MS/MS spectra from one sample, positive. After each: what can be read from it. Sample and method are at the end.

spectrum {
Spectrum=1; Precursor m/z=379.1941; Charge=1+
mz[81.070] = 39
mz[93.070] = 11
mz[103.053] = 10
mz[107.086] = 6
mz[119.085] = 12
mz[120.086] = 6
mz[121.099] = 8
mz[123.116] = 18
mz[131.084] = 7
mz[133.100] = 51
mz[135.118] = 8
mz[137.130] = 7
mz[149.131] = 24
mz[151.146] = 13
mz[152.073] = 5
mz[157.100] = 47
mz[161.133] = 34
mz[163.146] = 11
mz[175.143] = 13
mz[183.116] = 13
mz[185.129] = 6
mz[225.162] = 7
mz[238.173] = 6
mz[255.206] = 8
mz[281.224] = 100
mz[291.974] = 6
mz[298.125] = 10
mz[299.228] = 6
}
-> Low-mass fragments fit 161.133 C12H17+, 157.100 C12H13+, 119.085 C9H11+, 107.086 C8H11+, 93.070 C7H9+, 81.070 C6H9+.

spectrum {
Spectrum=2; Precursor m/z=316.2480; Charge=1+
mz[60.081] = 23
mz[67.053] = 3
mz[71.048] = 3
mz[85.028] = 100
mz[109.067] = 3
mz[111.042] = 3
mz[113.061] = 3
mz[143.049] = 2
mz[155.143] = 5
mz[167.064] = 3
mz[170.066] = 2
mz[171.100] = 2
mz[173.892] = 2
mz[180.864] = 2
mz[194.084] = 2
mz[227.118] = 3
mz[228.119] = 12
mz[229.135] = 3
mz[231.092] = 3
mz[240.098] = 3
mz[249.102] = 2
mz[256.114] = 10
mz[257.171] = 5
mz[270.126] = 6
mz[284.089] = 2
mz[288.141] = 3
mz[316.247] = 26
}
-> Ion formula probably C17H34NO4+. This spectrum alone may not be enough to confirm it.
Fragment ions: 316.247 C17H34NO4+ (precursor); 155.143 C10H19O+; 85.028 C4H5O2+; 60.081 C3H10N+

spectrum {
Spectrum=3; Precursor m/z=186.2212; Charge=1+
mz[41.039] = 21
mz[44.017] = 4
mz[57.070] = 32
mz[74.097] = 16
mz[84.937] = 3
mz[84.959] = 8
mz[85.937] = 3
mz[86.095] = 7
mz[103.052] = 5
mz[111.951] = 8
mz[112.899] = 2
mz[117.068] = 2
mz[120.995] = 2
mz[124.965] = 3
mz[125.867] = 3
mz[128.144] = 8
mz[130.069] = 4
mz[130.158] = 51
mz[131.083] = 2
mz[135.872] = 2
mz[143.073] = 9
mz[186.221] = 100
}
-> Ion formula probably C12H28N+. This spectrum alone may not be enough to confirm it.
Fragment ions: 186.221 C12H28N+ (precursor); 130.158 C8H20N+ loss of C4H8; 86.095 C5H12N+; 74.097 C4H12N+; 57.070 C4H9+; 41.039 C3H5+

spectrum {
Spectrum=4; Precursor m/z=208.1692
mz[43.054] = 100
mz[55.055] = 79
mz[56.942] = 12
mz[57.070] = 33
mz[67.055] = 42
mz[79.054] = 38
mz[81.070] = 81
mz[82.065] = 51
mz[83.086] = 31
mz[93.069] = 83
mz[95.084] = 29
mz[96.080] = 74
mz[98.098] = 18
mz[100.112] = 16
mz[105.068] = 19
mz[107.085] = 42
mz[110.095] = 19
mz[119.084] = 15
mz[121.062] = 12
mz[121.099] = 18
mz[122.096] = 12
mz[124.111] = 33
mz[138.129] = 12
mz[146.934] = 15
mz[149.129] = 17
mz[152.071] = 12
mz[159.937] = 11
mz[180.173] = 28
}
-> Ion formula probably C13H22NO+. This spectrum alone may not be enough to confirm it.
Fragment ions: 124.111 C8H14N+ loss of C5H8O; 122.096 C8H12N+ loss of C5H10O; 110.095 C7H12N+ loss of C6H10O; 107.085 C8H11+; 100.112 C6H14N+; 96.080 C6H10N+; 93.069 C7H9+; 83.086 C6H11+; 82.065 C5H8N+; 81.070 C6H9+; 79.054 C6H7+; 67.055 C5H7+; 57.070 C4H9+; 55.055 C4H7+; 43.054 C3H7+

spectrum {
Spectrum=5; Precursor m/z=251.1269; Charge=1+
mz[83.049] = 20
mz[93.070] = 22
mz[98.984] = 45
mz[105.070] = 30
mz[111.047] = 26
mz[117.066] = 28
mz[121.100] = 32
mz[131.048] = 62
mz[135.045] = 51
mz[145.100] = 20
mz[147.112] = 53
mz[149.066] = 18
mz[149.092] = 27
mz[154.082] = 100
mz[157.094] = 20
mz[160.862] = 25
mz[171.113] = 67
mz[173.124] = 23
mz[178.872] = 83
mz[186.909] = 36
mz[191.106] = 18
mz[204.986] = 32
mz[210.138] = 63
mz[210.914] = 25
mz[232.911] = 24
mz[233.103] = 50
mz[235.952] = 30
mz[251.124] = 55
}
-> Precursor loses C2H4O2 to 191.106, C6H10O4 to 105.070. Low-mass fragments fit 117.066 C4H9N2O2+, 105.070 C8H9+, 93.070 C7H9+, 83.049 C5H7O+.

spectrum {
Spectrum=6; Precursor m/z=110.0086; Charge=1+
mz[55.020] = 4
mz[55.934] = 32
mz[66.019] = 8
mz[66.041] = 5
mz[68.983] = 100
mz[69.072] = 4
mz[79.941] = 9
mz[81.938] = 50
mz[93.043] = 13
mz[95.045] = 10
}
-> Likely inorganic or metal-containing ion.

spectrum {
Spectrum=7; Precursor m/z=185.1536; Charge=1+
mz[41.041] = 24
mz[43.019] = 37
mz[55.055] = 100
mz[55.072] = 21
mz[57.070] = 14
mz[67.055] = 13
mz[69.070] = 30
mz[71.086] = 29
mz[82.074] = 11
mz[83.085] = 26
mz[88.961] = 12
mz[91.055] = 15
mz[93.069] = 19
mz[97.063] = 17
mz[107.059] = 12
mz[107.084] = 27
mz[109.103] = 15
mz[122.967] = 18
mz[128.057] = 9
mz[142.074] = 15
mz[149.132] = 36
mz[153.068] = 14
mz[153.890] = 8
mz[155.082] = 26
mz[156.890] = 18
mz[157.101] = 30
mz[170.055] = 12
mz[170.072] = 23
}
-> Ion C11H21O2+, likely [M+H]+ of C11H20O2; structure open.
Fragment ions: 149.132 C11H17+ loss of 2 H2O; 107.084 C8H11+ loss of C3H10O2; 93.069 C7H9+ loss of C4H12O2; 91.055 C7H7+ loss of C4H14O2; 83.085 C6H11+; 71.086 C5H11+; 69.070 C5H9+; 67.055 C5H7+; 57.070 C4H9+; 55.055 C4H7+

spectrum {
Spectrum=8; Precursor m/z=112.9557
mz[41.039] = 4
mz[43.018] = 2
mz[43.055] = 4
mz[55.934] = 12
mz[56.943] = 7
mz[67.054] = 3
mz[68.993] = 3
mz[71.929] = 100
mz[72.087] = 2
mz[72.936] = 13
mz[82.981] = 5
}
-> Likely inorganic or metal-containing ion.

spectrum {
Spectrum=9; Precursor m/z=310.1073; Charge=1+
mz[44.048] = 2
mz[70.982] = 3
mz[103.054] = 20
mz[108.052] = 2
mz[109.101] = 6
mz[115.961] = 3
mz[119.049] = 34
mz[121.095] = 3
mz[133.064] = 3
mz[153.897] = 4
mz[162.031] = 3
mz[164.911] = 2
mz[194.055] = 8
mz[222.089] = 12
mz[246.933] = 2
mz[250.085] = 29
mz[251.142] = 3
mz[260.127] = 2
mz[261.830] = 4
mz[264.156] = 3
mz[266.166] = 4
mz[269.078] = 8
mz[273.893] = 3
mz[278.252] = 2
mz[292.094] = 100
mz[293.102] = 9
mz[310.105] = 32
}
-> Precursor loses C2H4O2 to 250.085. Low-mass fragments fit 109.101 C8H13+, 103.054 C8H7+.

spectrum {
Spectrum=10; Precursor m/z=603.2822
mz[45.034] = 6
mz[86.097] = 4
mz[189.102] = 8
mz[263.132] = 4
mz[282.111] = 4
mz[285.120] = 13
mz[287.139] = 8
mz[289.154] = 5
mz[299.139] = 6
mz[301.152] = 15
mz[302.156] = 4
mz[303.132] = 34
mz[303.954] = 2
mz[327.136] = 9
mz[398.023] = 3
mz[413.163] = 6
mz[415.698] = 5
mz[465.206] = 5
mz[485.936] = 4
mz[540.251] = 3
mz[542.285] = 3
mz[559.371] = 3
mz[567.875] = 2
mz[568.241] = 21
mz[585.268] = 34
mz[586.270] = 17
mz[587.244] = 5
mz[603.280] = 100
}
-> Ion formula probably C33H39N4O7+. Class: Tetrapyrroles and derivatives.
Fragment ions: 603.280 C33H39N4O7+ (precursor); 585.268 C33H37N4O6+ loss of H2O; 568.241 C33H34N3O6+ loss of H2O + NH3; 465.206 C31H29O4+; 303.132 C13H21NO7+•; 301.152 C14H23NO6+•; 299.139 C17H19N2O3+; 289.154 C16H21N2O3+; 287.139 C16H19N2O3+; 285.120 C13H19NO6+•; 282.111 C17H16NO3+; 189.102 C11H13N2O+; 86.097 C5H12N+; 45.034 C2H5O+

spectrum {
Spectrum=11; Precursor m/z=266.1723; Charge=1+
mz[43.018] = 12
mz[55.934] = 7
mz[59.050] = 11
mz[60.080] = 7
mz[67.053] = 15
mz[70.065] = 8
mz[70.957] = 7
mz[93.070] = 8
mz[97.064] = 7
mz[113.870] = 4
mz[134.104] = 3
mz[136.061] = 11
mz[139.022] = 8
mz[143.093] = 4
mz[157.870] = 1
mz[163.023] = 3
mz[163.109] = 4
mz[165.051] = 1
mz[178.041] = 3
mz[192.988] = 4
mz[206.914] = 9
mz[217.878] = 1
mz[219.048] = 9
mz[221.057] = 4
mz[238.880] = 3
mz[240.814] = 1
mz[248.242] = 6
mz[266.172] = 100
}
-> Low-mass fragments fit 70.065 C4H8N+, 60.080 C3H10N+, 43.018 C2H3O+. Often a marker: 70.065 (proline immonium); isomers are possible.

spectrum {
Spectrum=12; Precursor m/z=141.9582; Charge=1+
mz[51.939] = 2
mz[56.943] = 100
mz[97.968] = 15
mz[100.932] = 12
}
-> Likely inorganic or metal-containing ion.

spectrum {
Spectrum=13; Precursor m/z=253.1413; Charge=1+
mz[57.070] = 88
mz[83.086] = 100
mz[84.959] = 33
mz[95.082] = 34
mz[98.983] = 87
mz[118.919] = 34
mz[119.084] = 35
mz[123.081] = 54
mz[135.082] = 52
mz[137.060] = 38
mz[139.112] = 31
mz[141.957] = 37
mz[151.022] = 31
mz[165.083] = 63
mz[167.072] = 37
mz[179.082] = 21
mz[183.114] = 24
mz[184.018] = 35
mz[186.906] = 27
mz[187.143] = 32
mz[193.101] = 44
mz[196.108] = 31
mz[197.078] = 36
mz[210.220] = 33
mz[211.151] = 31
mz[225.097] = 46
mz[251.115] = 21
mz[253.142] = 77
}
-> Precursor loses C4H8 to 197.078. Low-mass fragments fit 83.086 C6H11+, 57.070 C4H9+.

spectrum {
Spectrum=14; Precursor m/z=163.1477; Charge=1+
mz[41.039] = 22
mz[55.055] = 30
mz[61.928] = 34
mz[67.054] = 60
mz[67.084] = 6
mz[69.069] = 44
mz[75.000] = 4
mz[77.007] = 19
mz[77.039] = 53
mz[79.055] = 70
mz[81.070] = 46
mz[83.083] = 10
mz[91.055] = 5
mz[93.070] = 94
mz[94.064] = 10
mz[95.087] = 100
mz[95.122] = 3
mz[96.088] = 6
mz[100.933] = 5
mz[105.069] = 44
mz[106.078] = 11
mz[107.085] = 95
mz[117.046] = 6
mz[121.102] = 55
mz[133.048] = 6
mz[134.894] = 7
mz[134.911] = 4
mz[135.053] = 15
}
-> Composition C12H19+; not identified further.
Fragment ions: 121.102 C9H13+ loss of C3H6; 107.085 C8H11+ loss of C4H8; 106.078 C8H10+•; 105.069 C8H9+ loss of C4H10; 93.070 C7H9+ loss of C5H10; 91.055 C7H7+ loss of C5H12; 81.070 C6H9+ loss of C6H10; 79.055 C6H7+ loss of C6H12; 77.039 C6H5+ loss of C6H14; 69.069 C5H9+ loss of C7H10; 67.054 C5H7+ loss of C7H12; 55.055 C4H7+; 41.039 C3H5+

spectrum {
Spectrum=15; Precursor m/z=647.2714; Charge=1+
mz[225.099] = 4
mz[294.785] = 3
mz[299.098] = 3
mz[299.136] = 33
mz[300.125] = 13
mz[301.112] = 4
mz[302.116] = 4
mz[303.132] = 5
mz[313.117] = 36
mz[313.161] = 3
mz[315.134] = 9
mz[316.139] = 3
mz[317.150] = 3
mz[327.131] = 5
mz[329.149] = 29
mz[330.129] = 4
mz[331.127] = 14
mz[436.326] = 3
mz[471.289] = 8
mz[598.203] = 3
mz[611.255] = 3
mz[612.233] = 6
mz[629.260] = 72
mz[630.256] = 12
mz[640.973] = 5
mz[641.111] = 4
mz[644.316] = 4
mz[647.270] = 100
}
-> Tentative formulas, best first: C34H39N4O9+, score 0.24. Precursor loses H2O to 629.260.

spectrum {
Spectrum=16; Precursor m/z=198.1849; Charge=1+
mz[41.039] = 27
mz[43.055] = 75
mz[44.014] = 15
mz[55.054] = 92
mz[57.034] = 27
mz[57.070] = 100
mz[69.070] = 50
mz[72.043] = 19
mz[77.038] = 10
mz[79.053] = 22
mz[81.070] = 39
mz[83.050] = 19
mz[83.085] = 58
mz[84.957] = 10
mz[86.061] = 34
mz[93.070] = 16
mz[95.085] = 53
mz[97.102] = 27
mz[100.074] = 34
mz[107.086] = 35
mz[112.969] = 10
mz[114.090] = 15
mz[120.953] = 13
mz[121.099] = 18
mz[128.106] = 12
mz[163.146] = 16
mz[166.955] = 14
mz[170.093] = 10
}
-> Likely Azacyclotridecan-2-one, O=C1CCCCCCCCCCCN1 (C12H23NO, [M+H]+).
Fragment ions: 128.106 C7H14NO+ loss of C5H10; 107.086 C8H11+ loss of C4H13NO; 97.102 C7H13+; 95.085 C7H11+; 93.070 C7H9+; 86.061 C4H8NO+; 83.085 C6H11+; 81.070 C6H9+; 79.053 C6H7+; 77.038 C6H5+; 72.043 C3H6NO+; 69.070 C5H9+; 57.070 C4H9+; 57.034 C3H5O+; 55.054 C4H7+; 44.014 CH2NO+; 43.055 C3H7+; 41.039 C3H5+
Ranked candidates for C12H23NO [M+H]+: Azacyclotridecan-2-one, O=C1CCCCCCCCCCCN1 (0.72); not listed (0.28)

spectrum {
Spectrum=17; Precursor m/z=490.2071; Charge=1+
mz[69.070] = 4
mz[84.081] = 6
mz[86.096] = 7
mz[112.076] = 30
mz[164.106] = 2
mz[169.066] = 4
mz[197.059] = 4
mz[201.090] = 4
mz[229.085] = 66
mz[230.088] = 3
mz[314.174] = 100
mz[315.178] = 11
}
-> Ion C25H32NO9+, likely [M+H]+ of C25H31NO9; structure open.
Fragment ions: 314.174 C19H24NO3+; 229.085 C14H13O3+; 112.076 C6H10NO+; 86.096 C5H12N+; 84.081 C5H10N+
Ranked candidates for C25H31NO9 [M+H]+: COc1cc(C=CC=CC=CC(=O)N2CCCCC2)ccc1OC1OC(C(=O)O)C(O)C(O)C1O (in silico) (0.15); not listed (0.85)

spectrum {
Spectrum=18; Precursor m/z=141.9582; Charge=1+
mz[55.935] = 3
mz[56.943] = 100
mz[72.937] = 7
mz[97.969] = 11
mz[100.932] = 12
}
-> Likely inorganic or metal-containing ion.

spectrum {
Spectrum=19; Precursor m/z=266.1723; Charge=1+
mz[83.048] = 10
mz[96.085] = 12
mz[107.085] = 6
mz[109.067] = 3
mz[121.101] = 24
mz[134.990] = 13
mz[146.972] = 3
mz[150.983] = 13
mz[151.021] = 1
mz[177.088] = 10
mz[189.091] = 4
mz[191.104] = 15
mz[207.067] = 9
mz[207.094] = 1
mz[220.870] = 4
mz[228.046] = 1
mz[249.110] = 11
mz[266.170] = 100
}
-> Unknown.

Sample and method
Source: Homo sapiens
Mass spectrometer: 6545 Q-TOF LC/MS
Study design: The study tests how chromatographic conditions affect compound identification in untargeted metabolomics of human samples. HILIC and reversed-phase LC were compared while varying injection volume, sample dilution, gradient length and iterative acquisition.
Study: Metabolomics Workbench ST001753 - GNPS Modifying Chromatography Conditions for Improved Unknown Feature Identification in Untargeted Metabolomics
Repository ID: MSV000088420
